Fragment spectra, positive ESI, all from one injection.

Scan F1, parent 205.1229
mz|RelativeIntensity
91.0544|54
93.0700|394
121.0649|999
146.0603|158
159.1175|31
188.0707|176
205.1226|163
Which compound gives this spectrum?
The ion is C13H17O2+. This scan alone may not settle the call. (p = 0.98). It comes off at 1.3 min.
Peaks:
  91.0544 C7H7+ (C6H10O2 lost)
  93.0700 C7H9+ (C6H8O2 lost)
  121.0649 C8H9O+ (C5H8O lost)
  205.1226 C13H17O2+ (precursor)

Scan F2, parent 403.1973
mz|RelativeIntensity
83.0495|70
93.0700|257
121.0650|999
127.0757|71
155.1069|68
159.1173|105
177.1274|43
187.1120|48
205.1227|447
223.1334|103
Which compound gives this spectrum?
C19H31O9+; most likely C19H30O9 as [M+H]+. No structure assigned. (p = 0.84). It comes off at 1.4 min.
Peaks:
  83.0495 C5H7O+
  93.0700 C7H9+
  121.0650 C8H9O+
  127.0757 C7H11O2+
  155.1069 C9H15O2+
  159.1173 C12H15+
  177.1274 C12H17O+
  187.1120 C13H15O+
  205.1227 C13H17O2+ (C6H14O7 lost)
  223.1334 C13H19O3+ (C6H12O6 lost)

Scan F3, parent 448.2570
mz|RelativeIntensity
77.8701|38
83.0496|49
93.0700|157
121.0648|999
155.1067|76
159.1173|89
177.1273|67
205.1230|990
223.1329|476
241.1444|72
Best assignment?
Best ion formula, uncertain: C21H38NO9+. (p = 0.60). It comes off at 1.5 min.
Peaks:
  83.0496 C5H7O+
  93.0700 C7H9+
  121.0648 C8H9O+
  155.1067 C9H15O2+
  159.1173 C12H15+
  177.1273 C12H17O+
  205.1230 C13H17O2+
  223.1329 C13H19O3+
  241.1444 C13H21O4+

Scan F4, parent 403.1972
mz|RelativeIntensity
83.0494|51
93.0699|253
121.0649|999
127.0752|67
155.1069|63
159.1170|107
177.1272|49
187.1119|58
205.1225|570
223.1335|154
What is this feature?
C19H31O9+; most likely C19H30O9 as [M+H]+. No structure assigned. (p = 0.84). It comes off at 1.5 min.
Peaks:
  83.0494 C5H7O+
  93.0699 C7H9+
  121.0649 C8H9O+
  127.0752 C7H11O2+
  155.1069 C9H15O2+
  159.1170 C12H15+
  177.1272 C12H17O+
  187.1119 C13H15O+
  205.1225 C13H17O2+ (C6H14O7 lost)
  223.1335 C13H19O3+ (C6H12O6 lost)

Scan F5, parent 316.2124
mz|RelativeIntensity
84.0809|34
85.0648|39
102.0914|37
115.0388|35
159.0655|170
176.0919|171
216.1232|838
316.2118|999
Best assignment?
[M+H]+ of C16H29NO5; best candidate, uncertain: COC(=O)CCC(=O)OCCN1C(C)(C)CC(O)CC1(C)C. (p = 0.66). It comes off at 1.6 min.
Structure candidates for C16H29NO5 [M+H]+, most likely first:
  COC(=O)CCC(=O)OCCN1C(C)(C)CC(O)CC1(C)C: 0.66
  C=C(CC(=O)OC)OOCCN1C(C)(C)CC(O)CC1(C)C: 0.06
  COC(=O)CCC(=O)OCCN1C(C)(C)CCC(O)C1(C)C: 0.03
  something else: 0.25
Peaks:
  84.0809 C5H10N+
  85.0648 C5H9O+
  102.0914 C5H12NO+
  115.0388 C5H7O3+
  159.0655 C7H11O4+ (C9H19NO lost)
  176.0919 C7H14NO4+ (C9H16O lost)
  216.1232 C10H18NO4+ (C6H12O lost)
  316.2118 C16H30NO5+ (precursor)

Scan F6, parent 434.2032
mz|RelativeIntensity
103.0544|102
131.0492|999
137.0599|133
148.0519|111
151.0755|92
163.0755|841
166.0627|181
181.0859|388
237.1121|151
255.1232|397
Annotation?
Tentatively COc1cc(C=CCO)ccc1OC(CO)COC1OC(CO)C(O)C(O)C1O or a related isomer (C19H28O10, [M+NH4]+). (p = 0.52). It comes off at 1.8 min.
Structure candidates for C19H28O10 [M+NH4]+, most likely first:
  COc1cc(C=CCO)ccc1OC(CO)COC1OC(CO)C(O)C(O)C1O: 0.28
  COc1cc(C=CCOC(CO)COC2OC(CO)C(O)C(O)C2O)ccc1O: 0.13
  something else: 0.59
Peaks:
  103.0544 C8H7+
  131.0492 C9H7O+
  137.0599 C8H9O2+
  148.0519 C9H8O2+•
  151.0755 C9H11O2+
  163.0755 C10H11O2+
  166.0627 C9H10O3+•
  181.0859 C10H13O3+
  237.1121 C13H17O4+ (C6H15NO6 lost)
  255.1232 C13H19O5+ (C6H13NO5 lost)

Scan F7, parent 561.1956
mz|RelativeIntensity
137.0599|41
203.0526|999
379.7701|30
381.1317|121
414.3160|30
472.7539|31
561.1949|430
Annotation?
Likely Tanegoside (Not validated), COc1cc(C2OCC(C(OC3OC(CO)C(O)C(O)C3O)c3ccc(O)c(OC)c3)C2CO)ccc1O or a close isomer (C26H34O12, [M+Na]+). Likely class: Lignan glycosides. (p = 0.86). It comes off at 1.9 min.
Structure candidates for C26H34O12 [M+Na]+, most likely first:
  Tanegoside (Not validated), COc1cc(C2OCC(C(OC3OC(CO)C(O)C(O)C3O)c3ccc(O)c(OC)c3)C2CO)ccc1O: 0.18
  something else: 0.82
Peaks:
  137.0599 C8H9O2+
  203.0526 C6H12NaO6+
  381.1317 C20H22NaO6+ (C6H12O6 lost)
  561.1949 C26H34NaO12+ (precursor)

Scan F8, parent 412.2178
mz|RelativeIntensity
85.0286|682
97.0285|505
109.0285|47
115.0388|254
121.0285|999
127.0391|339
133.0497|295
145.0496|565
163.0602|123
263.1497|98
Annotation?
Tentatively 3-Hexenylvicianoside, CCC=CCCOC1OC(COC2OCC(O)C(O)C2O)C(O)C(O)C1O or a related isomer (C17H30O10, [M+NH4]+). (p = 0.61). It comes off at 1.9 min.
Peaks:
  85.0286 C4H5O2+
  97.0285 C5H5O2+
  109.0285 C6H5O2+
  115.0388 C5H7O3+
  121.0285 C7H5O2+
  127.0391 C6H7O3+
  133.0497 C5H9O4+
  145.0496 C6H9O4+
  163.0602 C6H11O5+
  263.1497 C12H23O6+ (C5H11NO4 lost)

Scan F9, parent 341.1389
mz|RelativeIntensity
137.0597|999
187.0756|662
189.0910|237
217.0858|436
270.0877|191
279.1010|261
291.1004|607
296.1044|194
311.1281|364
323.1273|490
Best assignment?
[M+H-H2O]+ of C20H22O6, probably pinoresinol, COc1cc(C2OCC3C(c4ccc(O)c(OC)c4)OCC23)ccc1O. (p = 0.72). It comes off at 2.0 min.
Structure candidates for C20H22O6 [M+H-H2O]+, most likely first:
  pinoresinol, COc1cc(C2OCC3C(c4ccc(O)c(OC)c4)OCC23)ccc1O: 0.72
  COc1cc(C2c3cc(O)c(OC)cc3CC3C(O)OCC23)ccc1O: 0.08
  COc1cc(C2c3cc(O)c(OC)cc3C(O)C3COCC23)ccc1O: 0.07
  something else: 0.13
Peaks:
  137.0597 C8H9O2+
  187.0756 C12H11O2+ (C8H10O3 lost)
  189.0910 C12H13O2+ (C8H8O3 lost)
  217.0858 C13H13O3+ (C7H8O2 lost)
  279.1010 C18H15O3+ (C2H6O2 lost)
  296.1044 C18H16O4+•
  311.1281 C19H19O4+ (CH2O lost)
  323.1273 C20H19O4+ (H2O lost)

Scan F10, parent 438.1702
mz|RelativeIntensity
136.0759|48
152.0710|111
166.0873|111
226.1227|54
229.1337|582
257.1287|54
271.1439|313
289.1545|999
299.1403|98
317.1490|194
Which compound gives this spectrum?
Ranked ion formulas (unconfirmed): C20H28N3O6S+, score 0.50. The first would be C20H27N3O6S as [M+H]+. If C20H28N3O6S+: main product ions: 317.1490 C17H21N2O4+, 289.1545 C16H21N2O3+, 271.1439 C16H19N2O2+, 257.1287 C15H17N2O2+, 229.1337 C14H17N2O+, 166.0873 C9H12NO2+, 152.0710 C8H10NO2+, 136.0759 C8H10NO+. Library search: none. It comes off at 2.4 min.

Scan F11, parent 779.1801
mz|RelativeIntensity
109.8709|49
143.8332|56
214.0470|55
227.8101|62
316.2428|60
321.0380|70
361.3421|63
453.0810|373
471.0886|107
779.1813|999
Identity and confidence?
Tentatively Isoorientin 2''-[p-coumaroyl-(->6)-glucoside], O=C(C=Cc1ccc(O)cc1)OCC1OC(OC2C(c3c(O)cc4oc(-c5ccc(O)c(O)c5)cc(=O)c4c3O)OC(CO)C(O)C2O)C(O)C(O)C1O or a related isomer (C36H36O18, [M+Na]+). (p = 0.59). It comes off at 2.4 min.
Structure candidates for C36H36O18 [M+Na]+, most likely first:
  Isoorientin 2''-[p-coumaroyl-(->6)-glucoside], O=C(C=Cc1ccc(O)cc1)OCC1OC(OC2C(c3c(O)cc4oc(-c5ccc(O)c(O)c5)cc(=O)c4c3O)OC(CO)C(O)C2O)C(O)C(O)C1O: 0.11
  orientin 2''-O-xyloside-6''-ferulate, COc1cc(C=CC(=O)OCC2OC(c3c(O)cc(O)c4c(=O)cc(-c5ccc(O)c(O)c5)oc34)C(OC3OCC(O)C(O)C3O)C(O)C2O)ccc1O: 0.05
  something else: 0.84
Peaks:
  214.0470 C9H10O6+•
  321.0380 C16H10NaO6+
  471.0886 C21H20NaO11+
  779.1813 C36H36NaO18+ (precursor)

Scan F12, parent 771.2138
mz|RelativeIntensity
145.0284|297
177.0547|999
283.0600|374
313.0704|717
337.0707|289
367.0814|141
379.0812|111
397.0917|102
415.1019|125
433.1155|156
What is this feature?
Best ion formula, uncertain: C37H39O18+. This scan alone may not settle the call. (p = 0.68). It comes off at 2.8 min.
Peaks:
  145.0284 C9H5O2+
  177.0547 C10H9O3+
  283.0600 C16H11O5+
  313.0704 C17H13O6+
  337.0707 C19H13O6+
  367.0814 C20H15O7+
  379.0812 C21H15O7+
  397.0917 C21H17O8+
  415.1019 C21H19O9+

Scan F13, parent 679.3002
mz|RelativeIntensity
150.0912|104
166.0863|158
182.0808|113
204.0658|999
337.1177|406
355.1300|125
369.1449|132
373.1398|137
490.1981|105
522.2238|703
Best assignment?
C35H43N4O10+; most likely C35H42N4O10 as [M+H]+. No structure assigned. Likely class: Tetrapyrroles and derivatives. (p = 0.90). It comes off at 2.8 min.
Structure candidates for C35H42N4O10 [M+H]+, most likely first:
  Hv-NCC-1, COC(=O)C1C(=O)c2c([nH]c(Cc3[nH]c(C=O)c(C)c3CCO)c2C)C1c1[nH]c(CC2NC(=O)C(C(O)CO)=C2C)c(C)c1CCC(=O)O: 0.48
  something else: 0.52
Peaks:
  150.0912 C9H12NO+
  166.0863 C9H12NO2+
  182.0808 C9H12NO3+
  204.0658 C11H10NO3+
  337.1177 C19H17N2O4+
  355.1300 C19H19N2O5+
  369.1449 C20H21N2O5+
  373.1398 C19H21N2O6+
  490.1981 C27H28N3O6+ (C8H15NO4 lost)
  522.2238 C28H32N3O7+ (C7H11NO3 lost)

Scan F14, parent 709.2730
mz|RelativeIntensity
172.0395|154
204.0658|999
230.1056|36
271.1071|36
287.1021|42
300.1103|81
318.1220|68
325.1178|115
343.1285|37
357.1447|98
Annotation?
Best ion formula, uncertain: C35H41N4O12+. (p = 0.58). It comes off at 2.9 min.
Structure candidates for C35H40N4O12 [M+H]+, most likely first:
  COC(=O)C1C(=O)c2c([nH]c(Cc3[nH]c(C=O)c(C)c3CCO)c2C)C1c1[nH]c(CC2NC(=O)C(C(O)CO)=C2C(=O)O)c(C)c1CCC(=O)O (in silico): 0.12
  something else: 0.88
Peaks:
  172.0395 C10H6NO2+
  204.0658 C11H10NO3+
  287.1021 C15H15N2O4+
  325.1178 C18H17N2O4+
  357.1447 C19H21N2O5+

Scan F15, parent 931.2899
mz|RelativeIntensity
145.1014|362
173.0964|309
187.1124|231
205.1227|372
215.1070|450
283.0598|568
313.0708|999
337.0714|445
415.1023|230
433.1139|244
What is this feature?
Low-mass fragments fit 145.1014 C11H13+. No confident formula. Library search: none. It comes off at 3.2 min.

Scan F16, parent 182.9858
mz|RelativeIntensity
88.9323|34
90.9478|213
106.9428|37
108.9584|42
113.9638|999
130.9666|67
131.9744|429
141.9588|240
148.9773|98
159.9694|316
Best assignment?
Likely inorganic or metal-containing ion. (p = 0.80). It comes off at 4.4 min.

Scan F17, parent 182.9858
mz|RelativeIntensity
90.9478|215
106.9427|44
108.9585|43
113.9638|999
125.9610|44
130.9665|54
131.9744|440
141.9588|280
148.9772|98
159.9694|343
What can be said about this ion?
Likely inorganic or metal-containing ion. (p = 0.80). It comes off at 4.5 min.

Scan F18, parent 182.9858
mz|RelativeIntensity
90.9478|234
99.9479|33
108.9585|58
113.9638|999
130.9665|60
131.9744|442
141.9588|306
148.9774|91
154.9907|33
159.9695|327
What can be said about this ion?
Probably not a sample metabolite as such: iron adduct ion, FeC5H7N2O2+. (p = 0.91). It comes off at 4.6 min.

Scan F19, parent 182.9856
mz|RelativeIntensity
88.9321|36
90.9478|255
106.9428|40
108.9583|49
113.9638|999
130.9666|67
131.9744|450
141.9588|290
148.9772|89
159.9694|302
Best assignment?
Probably not a sample metabolite as such: iron adduct ion, FeC5H7N2O2+. (p = 0.91). It comes off at 4.7 min.

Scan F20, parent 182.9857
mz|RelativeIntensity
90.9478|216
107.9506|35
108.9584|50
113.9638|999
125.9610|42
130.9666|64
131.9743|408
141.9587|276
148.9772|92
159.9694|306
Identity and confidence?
Probably not a sample metabolite as such: iron adduct ion, FeC5H7N2O2+. (p = 0.91). It comes off at 4.7 min.

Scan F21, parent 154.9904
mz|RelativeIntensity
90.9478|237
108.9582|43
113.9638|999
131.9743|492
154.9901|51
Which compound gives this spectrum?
Likely inorganic or metal-containing ion. (p = 0.80). It comes off at 4.8 min.

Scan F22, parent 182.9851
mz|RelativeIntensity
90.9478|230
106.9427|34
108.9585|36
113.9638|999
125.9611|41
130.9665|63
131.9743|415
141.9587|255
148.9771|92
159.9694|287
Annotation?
Likely inorganic or metal-containing ion. (p = 0.80). It comes off at 4.8 min.

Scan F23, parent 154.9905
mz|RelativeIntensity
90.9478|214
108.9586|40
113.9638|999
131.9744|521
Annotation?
Likely inorganic or metal-containing ion. (p = 0.80). It comes off at 4.9 min.

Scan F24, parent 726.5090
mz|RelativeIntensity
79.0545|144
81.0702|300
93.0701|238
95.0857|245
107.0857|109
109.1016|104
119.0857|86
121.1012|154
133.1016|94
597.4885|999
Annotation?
Tentatively CCC=CCC=CCC=CCCCCCCCC(=O)OC(COC(=O)CCCCCCCC=CCC=CCCCCC)COP(=O)(O)OC or a related isomer (C40H69O8P, [M+NH4]+). (p = 0.66). It comes off at 4.9 min.
Structure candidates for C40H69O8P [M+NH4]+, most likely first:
  CCC=CCC=CCC=CCCCCCCCC(=O)OC(COC(=O)CCCCCCCC=CCC=CCCCCC)COP(=O)(O)OC: 0.66
  CCC=CCC=CCC=CCCCCCCCCCC(=O)OC(COC(=O)CCCCCCCC=CCC=CCCC)COP(=O)(O)OC: 0.04
  something else: 0.30
Peaks:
  79.0545 C6H7+
  81.0702 C6H9+
  93.0701 C7H9+
  95.0857 C7H11+
  107.0857 C8H11+
  109.1016 C8H13+
  119.0857 C9H11+
  121.1012 C9H13+
  133.1016 C10H13+

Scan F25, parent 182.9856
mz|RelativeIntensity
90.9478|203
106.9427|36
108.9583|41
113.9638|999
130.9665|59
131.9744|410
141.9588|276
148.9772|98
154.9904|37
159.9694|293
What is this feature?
Likely inorganic or metal-containing ion. (p = 0.80). It comes off at 4.9 min.

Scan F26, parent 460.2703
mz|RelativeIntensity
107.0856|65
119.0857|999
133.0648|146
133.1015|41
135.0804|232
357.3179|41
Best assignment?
C26H38NO6+; most likely C26H34O6 as [M+NH4]+. No structure assigned. This scan alone may not settle the call. (p = 0.76). It comes off at 5.0 min.
Peaks:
  107.0856 C8H11+
  119.0857 C9H11+
  133.0648 C9H9O+
  133.1015 C10H13+
  135.0804 C9H11O+

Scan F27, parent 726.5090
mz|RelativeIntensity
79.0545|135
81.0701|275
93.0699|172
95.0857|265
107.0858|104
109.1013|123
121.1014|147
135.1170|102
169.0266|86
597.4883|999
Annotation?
Tentatively CCC=CCC=CCC=CCCCCCCCC(=O)OC(COC(=O)CCCCCCCC=CCC=CCCCCC)COP(=O)(O)OC or a related isomer (C40H69O8P, [M+NH4]+). (p = 0.66). It comes off at 5.0 min.
Structure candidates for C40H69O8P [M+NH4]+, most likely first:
  CCC=CCC=CCC=CCCCCCCCC(=O)OC(COC(=O)CCCCCCCC=CCC=CCCCCC)COP(=O)(O)OC: 0.66
  CCC=CCC=CCC=CCCCCCCCCCC(=O)OC(COC(=O)CCCCCCCC=CCC=CCCC)COP(=O)(O)OC: 0.04
  something else: 0.30
Peaks:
  79.0545 C6H7+
  81.0701 C6H9+
  93.0699 C7H9+
  95.0857 C7H11+
  107.0858 C8H11+
  109.1013 C8H13+
  121.1014 C9H13+
  135.1170 C10H15+
  169.0266 C4H10O5P+

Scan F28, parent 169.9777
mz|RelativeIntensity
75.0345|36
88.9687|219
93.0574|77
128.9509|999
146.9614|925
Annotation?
Likely inorganic or metal-containing ion. (p = 0.80). It comes off at 5.0 min.

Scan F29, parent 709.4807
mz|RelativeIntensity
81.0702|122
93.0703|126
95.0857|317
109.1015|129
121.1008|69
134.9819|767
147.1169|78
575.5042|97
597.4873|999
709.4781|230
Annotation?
C38H71NaO8P+; most likely C38H71O8P as [M+Na]+. No structure assigned. (p = 0.97). It comes off at 5.0 min.
Structure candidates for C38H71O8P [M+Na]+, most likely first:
  CCCCCC=CCC=CCCCCCCCC(=O)OC(COC(=O)CCCCCCCCCCCCCCC)COP(=O)(O)OC: 0.30
  CCCCCC=CCC=CCCCCCCCC(=O)OCC(COP(=O)(O)OC)OC(=O)CCCCCCCCCCCCCCC (in silico): 0.05
  CCCCCCC=CCC=CCCCCCCCC(=O)OC(COC(=O)CCCCCCCCCCCCCC)COP(=O)(O)OC: 0.04
  CCCCCC=CCC=CCCCCCCCCCC(=O)OC(COC(=O)CCCCCCCCCCCCC)COP(=O)(O)OC: 0.03
  something else: 0.58
Peaks:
  81.0702 C6H9+
  93.0703 C7H9+
  95.0857 C7H11+
  109.1015 C8H13+
  121.1008 C9H13+
  134.9819 CH5NaO4P+
  147.1169 C11H15+
  575.5042 C37H67O4+ (CH4NaO4P lost)
  709.4781 C38H71NaO8P+ (precursor)

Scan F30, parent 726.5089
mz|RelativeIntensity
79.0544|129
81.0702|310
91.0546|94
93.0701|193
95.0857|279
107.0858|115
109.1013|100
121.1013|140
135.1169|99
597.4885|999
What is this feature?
Tentatively CCC=CCC=CCC=CCCCCCCCC(=O)OC(COC(=O)CCCCCCCC=CCC=CCCCCC)COP(=O)(O)OC or a related isomer (C40H69O8P, [M+NH4]+). (p = 0.66). It comes off at 5.1 min.
Structure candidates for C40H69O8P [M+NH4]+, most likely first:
  CCC=CCC=CCC=CCCCCCCCC(=O)OC(COC(=O)CCCCCCCC=CCC=CCCCCC)COP(=O)(O)OC: 0.66
  CCC=CCC=CCC=CCCCCCCCCCC(=O)OC(COC(=O)CCCCCCCC=CCC=CCCC)COP(=O)(O)OC: 0.04
  something else: 0.30
Peaks:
  79.0544 C6H7+
  81.0702 C6H9+
  91.0546 C7H7+
  93.0701 C7H9+
  95.0857 C7H11+
  107.0858 C8H11+
  109.1013 C8H13+
  121.1013 C9H13+
  135.1169 C10H15+

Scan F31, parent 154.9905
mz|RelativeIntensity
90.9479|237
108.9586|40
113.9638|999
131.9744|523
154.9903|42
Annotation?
Likely inorganic or metal-containing ion. (p = 0.80). It comes off at 5.1 min.

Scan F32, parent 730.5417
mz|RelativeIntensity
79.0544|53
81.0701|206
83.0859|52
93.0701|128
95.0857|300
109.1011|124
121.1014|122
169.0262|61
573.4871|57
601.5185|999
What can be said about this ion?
Best ion formula, uncertain: C40H77NO8P+. (p = 0.55). It comes off at 5.1 min.
Peaks:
  79.0544 C6H7+
  81.0701 C6H9+
  83.0859 C6H11+
  93.0701 C7H9+
  95.0857 C7H11+
  109.1011 C8H13+
  121.1014 C9H13+
  169.0262 C4H10O5P+
  573.4871 C37H65O4+ (C3H12NO4P lost)
  601.5185 C39H69O4+ (CH8NO4P lost)

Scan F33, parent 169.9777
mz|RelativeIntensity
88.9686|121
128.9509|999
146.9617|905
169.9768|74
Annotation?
Likely inorganic or metal-containing ion. (p = 0.80). It comes off at 5.1 min.

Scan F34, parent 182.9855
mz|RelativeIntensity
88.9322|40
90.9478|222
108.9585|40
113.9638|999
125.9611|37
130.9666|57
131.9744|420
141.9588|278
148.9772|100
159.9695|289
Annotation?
Likely inorganic or metal-containing ion. (p = 0.80). It comes off at 5.1 min.

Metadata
Species: Cucumis melo
Mass spectrometer: Q Exactive
Sample: material: stem 4; treatment: Pseudomonas 1606 and 3610 together
Title: bacterized plants
Accession: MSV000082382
